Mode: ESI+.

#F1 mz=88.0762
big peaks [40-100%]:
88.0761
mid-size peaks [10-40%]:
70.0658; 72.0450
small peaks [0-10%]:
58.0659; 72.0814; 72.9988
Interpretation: Ion C4H10NO+, likely [M+H]+ of C4H9NO; structure open. (p = 0.83). Retention 4.6 min.
Peak formulas, by exact mass: 88.0761 C4H10NO+ precursor; 72.0450 C3H6NO+ (loss of CH4); 70.0658 C4H8N+ (loss of H2O)

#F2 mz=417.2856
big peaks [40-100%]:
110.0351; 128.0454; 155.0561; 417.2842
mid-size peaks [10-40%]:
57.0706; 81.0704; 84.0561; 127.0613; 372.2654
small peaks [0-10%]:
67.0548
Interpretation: Losses from the precursor: CH3NO to 372.2654. Low-mass fragments fit 110.0351 C4H4N3O+, 84.0561 C3H6N3+, 81.0704 C6H9+, 67.0548 C5H7+. Retention 4.7 min.

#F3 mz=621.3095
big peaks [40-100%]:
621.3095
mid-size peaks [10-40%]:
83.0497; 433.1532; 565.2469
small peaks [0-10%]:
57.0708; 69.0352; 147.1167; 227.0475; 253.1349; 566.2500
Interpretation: Tentative composition C33H51O7P2+. Retention 4.6 min.

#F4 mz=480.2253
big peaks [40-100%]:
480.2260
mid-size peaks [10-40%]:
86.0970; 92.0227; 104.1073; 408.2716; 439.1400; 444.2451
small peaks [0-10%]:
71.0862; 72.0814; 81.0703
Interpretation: Low-mass fragments fit 104.1073 C5H14NO+, 86.0970 C5H12N+, 81.0703 C6H9+, 72.0814 C4H10N+, 71.0862 C5H11+. Retention 4.7 min.

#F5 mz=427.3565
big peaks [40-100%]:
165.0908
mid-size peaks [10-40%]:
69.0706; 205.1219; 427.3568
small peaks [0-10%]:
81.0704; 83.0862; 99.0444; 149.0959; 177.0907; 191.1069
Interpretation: [M+H]+ of C29H46O2; a weak lead is CC(C)=CCCC(C)=CCCC(C)CCCC1(C)CCc2c(C)c(O)c(C)c(C)c2O1 or something close to it. (p = 0.51). Retention 4.7 min.
Structure candidates for C29H46O2 [M+H]+, most likely first: 42% CC(C)=CCCC(C)=CCCC(C)CCCC1(C)CCc2c(C)c(O)c(C)c(C)c2O1; 58% other
Peak formulas, by exact mass: 427.3568 C29H47O2+ precursor; 205.1219 C13H17O2+; 191.1069 C12H15O2+; 177.0907 C11H13O2+; 165.0908 C10H13O2+; 149.0959 C10H13O+; 99.0444 C5H7O2+; 83.0862 C6H11+; 81.0704 C6H9+; 69.0706 C5H9+

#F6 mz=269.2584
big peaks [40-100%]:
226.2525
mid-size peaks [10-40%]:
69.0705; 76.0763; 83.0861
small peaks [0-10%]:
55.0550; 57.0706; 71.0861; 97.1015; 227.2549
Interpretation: Tentative composition C16H33N2O+. (p = 0.66). Retention 4.8 min.
Peak formulas, by exact mass: 226.2525 C15H32N+ (loss of HNCO); 97.1015 C7H13+; 83.0861 C6H11+; 76.0763 C3H10NO+; 71.0861 C5H11+; 69.0705 C5H9+; 57.0706 C4H9+; 55.0550 C4H7+

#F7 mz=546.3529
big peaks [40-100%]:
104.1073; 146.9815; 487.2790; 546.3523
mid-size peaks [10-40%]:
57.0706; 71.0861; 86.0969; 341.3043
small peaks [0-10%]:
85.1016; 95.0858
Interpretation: Ion C26H54NNaO7P+, likely [M+Na]+ of C26H54NO7P; structure open. (p = 0.99). Retention 4.8 min.
Peak formulas, by exact mass: 546.3523 C26H54NNaO7P+ precursor; 146.9815 C2H5NaO4P+; 104.1073 C5H14NO+; 95.0858 C7H11+; 86.0969 C5H12N+; 85.1016 C6H13+; 71.0861 C5H11+; 57.0706 C4H9+

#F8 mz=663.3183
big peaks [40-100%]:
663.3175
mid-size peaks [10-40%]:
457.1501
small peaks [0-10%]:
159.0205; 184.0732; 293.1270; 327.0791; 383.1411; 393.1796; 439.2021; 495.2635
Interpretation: Tentative composition C33H54NaO8P2+. Retention 4.7 min.

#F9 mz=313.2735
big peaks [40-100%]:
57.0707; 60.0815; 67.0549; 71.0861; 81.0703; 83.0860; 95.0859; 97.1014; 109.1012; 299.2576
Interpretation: Ion C19H37O3+, likely [M+H]+ of C19H36O3; structure open. (p = 0.71). Retention 4.8 min.
Peak formulas, by exact mass: 109.1012 C8H13+; 97.1014 C7H13+; 95.0859 C7H11+; 83.0860 C6H11+; 81.0703 C6H9+; 71.0861 C5H11+; 67.0549 C5H7+; 57.0707 C4H9+

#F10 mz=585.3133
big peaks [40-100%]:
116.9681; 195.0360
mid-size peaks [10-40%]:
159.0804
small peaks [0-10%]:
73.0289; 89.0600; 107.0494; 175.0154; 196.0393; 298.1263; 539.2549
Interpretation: Low-mass fragments fit 159.0804 C11H11O+, 107.0494 C7H7O+, 89.0600 C4H9O2+, 73.0289 C3H5O2+. Retention 4.7 min.

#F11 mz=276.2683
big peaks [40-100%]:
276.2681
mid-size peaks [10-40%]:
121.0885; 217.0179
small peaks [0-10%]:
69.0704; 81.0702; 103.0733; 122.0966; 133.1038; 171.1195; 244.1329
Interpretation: Tentative composition C19H34N+. (p = 0.87). Retention 4.6 min.
Peak formulas, by exact mass: 276.2681 C19H34N+ precursor; 122.0966 C8H12N+; 121.0885 C8H11N+•

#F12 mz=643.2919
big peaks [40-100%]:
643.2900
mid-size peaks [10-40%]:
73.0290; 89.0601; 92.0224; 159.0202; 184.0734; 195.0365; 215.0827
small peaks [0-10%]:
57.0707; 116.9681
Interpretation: Low-mass fragments fit 89.0601 C4H9O2+, 73.0290 C3H5O2+. Retention 4.6 min.

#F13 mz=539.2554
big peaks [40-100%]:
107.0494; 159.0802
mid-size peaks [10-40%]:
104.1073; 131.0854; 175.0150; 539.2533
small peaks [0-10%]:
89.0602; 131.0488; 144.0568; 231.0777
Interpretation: Low-mass fragments fit 131.0854 C10H11+, 107.0494 C7H7O+, 104.1073 C5H14NO+, 89.0602 C4H9O2+. Retention 4.7 min.

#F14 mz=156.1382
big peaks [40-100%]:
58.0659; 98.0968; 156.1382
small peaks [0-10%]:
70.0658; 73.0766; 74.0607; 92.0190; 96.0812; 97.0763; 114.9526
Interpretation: Tentatively Triacetonamine, CC1(C)CC(=O)CC(C)(C)N1 (C9H17NO, [M+H]+). (p = 0.66). Retention 4.6 min.
Structure candidates for C9H17NO [M+H]+, most likely first: 66% Triacetonamine, CC1(C)CC(=O)CC(C)(C)N1; 34% other
Peak formulas, by exact mass: 156.1382 C9H18NO+ precursor; 98.0968 C6H12N+ (loss of C3H6O); 96.0812 C6H10N+ (loss of C3H8O); 74.0607 C3H8NO+ (loss of C6H10); 58.0659 C3H8N+ (loss of C6H10O)

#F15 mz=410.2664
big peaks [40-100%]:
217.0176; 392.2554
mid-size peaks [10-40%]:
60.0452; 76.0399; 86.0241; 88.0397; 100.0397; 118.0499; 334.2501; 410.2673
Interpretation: Low-mass fragments fit 118.0499 C4H8NO3+, 100.0397 C4H6NO2+, 88.0397 C3H6NO2+, 86.0241 C3H4NO2+, 76.0399 C2H6NO2+. Retention 4.8 min.

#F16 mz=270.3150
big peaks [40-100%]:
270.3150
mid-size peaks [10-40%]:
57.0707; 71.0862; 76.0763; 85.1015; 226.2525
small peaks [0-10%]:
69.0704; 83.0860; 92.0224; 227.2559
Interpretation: The ion is C18H40N+. Likely class: Organonitrogen compounds. (p = 1.00). Retention 4.6 min.
Peak formulas, by exact mass: 270.3150 C18H40N+ precursor; 226.2525 C15H32N+ (loss of C3H8); 85.1015 C6H13+; 83.0860 C6H11+; 71.0862 C5H11+; 69.0704 C5H9+; 57.0707 C4H9+

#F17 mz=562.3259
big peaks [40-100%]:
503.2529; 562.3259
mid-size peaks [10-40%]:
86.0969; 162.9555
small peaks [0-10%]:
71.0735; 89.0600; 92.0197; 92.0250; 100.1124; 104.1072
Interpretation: The ion is C26H54KNO7P+. (p = 0.99). Retention 4.7 min.
Peak formulas, by exact mass: 562.3259 C26H54KNO7P+ precursor; 162.9555 C2H5KO4P+; 104.1072 C5H14NO+; 100.1124 C6H14N+; 86.0969 C5H12N+

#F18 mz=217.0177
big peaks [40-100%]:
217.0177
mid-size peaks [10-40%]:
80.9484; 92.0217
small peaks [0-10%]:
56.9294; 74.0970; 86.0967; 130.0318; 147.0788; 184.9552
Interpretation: Unknown. Retention 4.6 min.

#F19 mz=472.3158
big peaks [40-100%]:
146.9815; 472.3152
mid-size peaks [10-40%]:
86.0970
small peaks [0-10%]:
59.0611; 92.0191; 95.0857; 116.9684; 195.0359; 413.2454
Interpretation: Ion C23H48NNaO5P+, likely [M+Na]+ of C23H48NO5P; structure open. (p = 0.70). Retention 4.7 min.
Structure candidates, most likely first: 14% CCCCCCCCCCCCCCCCCC(=O)OP(=O)(O)OCC[N+](C)(C)C as [M+Na]+; 7% CCCCCCCCCCCCOC1CCCC1COP(=O)([O-])OCC[N+](C)(C)C as [M+Na]+; 5% CCCCCCCCCCCCOCC1CCCC1OP(=O)([O-])OCC[N+](C)(C)C as [M+Na]+; 74% other
Peak formulas, by exact mass: 472.3152 C23H48NNaO5P+ precursor; 146.9815 C2H5NaO4P+; 86.0970 C5H12N+

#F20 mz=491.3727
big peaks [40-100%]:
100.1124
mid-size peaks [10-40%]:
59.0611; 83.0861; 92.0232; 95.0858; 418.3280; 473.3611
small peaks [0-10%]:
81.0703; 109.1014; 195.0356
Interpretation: Low-mass fragments fit 109.1014 C8H13+, 100.1124 C6H14N+, 95.0858 C7H11+, 83.0861 C6H11+, 81.0703 C6H9+. Retention 4.7 min.

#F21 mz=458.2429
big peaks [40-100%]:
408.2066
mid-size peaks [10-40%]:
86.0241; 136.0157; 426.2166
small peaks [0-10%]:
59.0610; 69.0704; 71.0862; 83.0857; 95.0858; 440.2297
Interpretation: Low-mass fragments fit 95.0858 C7H11+, 86.0241 C3H4NO2+, 83.0857 C6H11+, 71.0862 C5H11+, 69.0704 C5H9+, 59.0610 C2H7N2+. Formula candidates: C20H36N5O5S+ (score 0.40, explains 81%). Retention 4.7 min.

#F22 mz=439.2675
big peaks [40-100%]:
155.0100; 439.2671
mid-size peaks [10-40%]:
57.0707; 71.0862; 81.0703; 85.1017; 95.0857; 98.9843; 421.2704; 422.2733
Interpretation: Low-mass fragments fit 95.0857 C7H11+, 85.1017 C6H13+, 81.0703 C6H9+, 71.0862 C5H11+. Retention 4.7 min.

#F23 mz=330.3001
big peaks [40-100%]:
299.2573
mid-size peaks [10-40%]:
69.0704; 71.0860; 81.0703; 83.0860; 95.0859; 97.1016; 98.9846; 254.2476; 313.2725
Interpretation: The ion is C19H40NO3+. (p = 1.00). Retention 4.7 min.
Peak formulas, by exact mass: 254.2476 C16H32NO+ (loss of C3H8O2); 97.1016 C7H13+; 95.0859 C7H11+; 83.0860 C6H11+; 81.0703 C6H9+; 71.0860 C5H11+; 69.0704 C5H9+

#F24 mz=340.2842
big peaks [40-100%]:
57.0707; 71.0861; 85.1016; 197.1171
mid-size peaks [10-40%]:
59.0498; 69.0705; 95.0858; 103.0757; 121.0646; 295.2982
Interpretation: Ion C20H38NO3+, likely [M+NH4]+ of C20H34O3; structure open. (p = 0.78). Retention 4.6 min.
Peak formulas, by exact mass: 197.1171 C11H17O3+; 121.0646 C8H9O+; 103.0757 C5H11O2+; 95.0858 C7H11+; 85.1016 C6H13+; 71.0861 C5H11+; 69.0705 C5H9+; 59.0498 C3H7O+; 57.0707 C4H9+

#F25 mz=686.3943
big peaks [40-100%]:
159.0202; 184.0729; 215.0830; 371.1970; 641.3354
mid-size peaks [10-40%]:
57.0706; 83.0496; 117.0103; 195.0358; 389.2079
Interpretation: Low-mass fragments fit 83.0496 C5H7O+, 57.0706 C4H9+. Retention 4.7 min.

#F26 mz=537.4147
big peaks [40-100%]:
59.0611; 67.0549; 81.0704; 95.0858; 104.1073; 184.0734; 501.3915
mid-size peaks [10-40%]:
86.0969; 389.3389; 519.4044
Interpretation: Low-mass fragments fit 104.1073 C5H14NO+, 95.0858 C7H11+, 86.0969 C5H12N+, 81.0704 C6H9+, 67.0549 C5H7+. Retention 4.8 min.

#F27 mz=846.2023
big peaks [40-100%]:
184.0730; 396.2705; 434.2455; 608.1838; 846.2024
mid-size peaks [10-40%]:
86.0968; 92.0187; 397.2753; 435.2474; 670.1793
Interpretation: Low-mass fragments fit 86.0968 C5H12N+. Retention 4.8 min.

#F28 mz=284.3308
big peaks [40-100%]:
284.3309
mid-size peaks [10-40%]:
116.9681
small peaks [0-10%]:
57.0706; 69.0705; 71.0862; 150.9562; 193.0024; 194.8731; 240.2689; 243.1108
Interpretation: Low-mass fragments fit 71.0862 C5H11+, 69.0705 C5H9+. Retention 4.7 min.

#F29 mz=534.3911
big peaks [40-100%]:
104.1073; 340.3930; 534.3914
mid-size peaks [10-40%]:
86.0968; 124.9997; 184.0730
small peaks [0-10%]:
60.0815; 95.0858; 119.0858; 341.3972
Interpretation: Likely the lipid LPC O-20:2 (C28H56NO6P, [M+H]+). (p = 0.87). Retention 4.7 min.
Peak formulas, by exact mass: 534.3914 C28H57NO6P+ precursor; 184.0730 C5H15NO4P+; 124.9997 C2H6O4P+; 104.1073 C5H14NO+; 86.0968 C5H12N+; 60.0815 C3H10N+

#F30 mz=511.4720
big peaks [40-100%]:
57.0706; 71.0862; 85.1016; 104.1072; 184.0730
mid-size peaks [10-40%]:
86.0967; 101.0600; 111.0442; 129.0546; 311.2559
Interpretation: Low-mass fragments fit 129.0546 C6H9O3+, 111.0442 C6H7O2+, 104.1072 C5H14NO+, 101.0600 C5H9O2+, 86.0967 C5H12N+, 85.1016 C6H13+, 71.0862 C5H11+. Retention 4.8 min.

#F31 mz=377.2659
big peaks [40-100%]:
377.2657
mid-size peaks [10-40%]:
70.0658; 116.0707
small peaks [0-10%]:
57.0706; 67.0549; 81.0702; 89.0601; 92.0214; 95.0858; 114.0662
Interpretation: Tentative composition C18H37N2O6+. (p = 0.58). Retention 4.7 min.
Peak formulas, by exact mass: 377.2657 C18H37N2O6+ precursor; 116.0707 C5H10NO2+; 95.0858 C7H11+; 89.0601 C4H9O2+; 81.0702 C6H9+; 70.0658 C4H8N+; 57.0706 C4H9+

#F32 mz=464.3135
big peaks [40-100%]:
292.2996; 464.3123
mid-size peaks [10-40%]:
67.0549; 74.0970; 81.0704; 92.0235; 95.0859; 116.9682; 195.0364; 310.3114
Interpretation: Tentative composition C23H47NO6P+. Retention 4.6 min.

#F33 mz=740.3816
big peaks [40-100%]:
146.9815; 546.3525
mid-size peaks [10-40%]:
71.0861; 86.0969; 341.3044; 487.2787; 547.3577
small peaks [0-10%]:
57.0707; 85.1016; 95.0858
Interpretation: Low-mass fragments fit 95.0858 C7H11+, 86.0969 C5H12N+, 85.1016 C6H13+, 71.0861 C5H11+. Retention 4.7 min.

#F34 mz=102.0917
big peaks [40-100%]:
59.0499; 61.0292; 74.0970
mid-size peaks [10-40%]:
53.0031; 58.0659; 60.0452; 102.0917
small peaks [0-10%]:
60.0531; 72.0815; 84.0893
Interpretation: Tentative composition C5H12NO+. Possibly formed in the source. (p = 0.90). Retention 4.7 min.
Peak formulas, by exact mass: 102.0917 C5H12NO+ precursor; 74.0970 C4H12N+ (loss of CO); 72.0815 C4H10N+ (loss of CH2O); 60.0452 C2H6NO+ (loss of C3H6); 59.0499 C3H7O+ (loss of C2H5N); 58.0659 C3H8N+ (loss of C2H4O)

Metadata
Source: Homo sapiens
Mass spectrometer: Q-Exactive MS
Study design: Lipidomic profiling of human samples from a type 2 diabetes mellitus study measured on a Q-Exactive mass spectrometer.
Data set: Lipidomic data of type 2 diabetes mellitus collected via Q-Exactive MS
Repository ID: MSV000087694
